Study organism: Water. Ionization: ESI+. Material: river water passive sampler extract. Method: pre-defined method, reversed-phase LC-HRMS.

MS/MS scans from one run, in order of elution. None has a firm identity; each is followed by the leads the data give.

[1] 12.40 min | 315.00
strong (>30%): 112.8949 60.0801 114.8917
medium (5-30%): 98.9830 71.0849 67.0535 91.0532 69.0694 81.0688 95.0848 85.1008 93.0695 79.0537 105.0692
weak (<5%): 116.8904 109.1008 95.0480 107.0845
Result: Likely inorganic or metal-containing ion. A better scan would help confirm this.

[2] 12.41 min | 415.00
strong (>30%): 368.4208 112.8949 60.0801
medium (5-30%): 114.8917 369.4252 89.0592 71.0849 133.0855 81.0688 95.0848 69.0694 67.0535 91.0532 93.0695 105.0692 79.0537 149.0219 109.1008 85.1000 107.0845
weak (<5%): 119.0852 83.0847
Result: Likely inorganic or metal-containing ion. A better scan would help confirm this.

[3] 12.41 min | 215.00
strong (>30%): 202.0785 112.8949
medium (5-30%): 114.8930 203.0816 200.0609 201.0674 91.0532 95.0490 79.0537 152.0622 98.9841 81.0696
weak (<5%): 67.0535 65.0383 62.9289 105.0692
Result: Fragments with one fitting formula: 95.0490 C6H7O+.
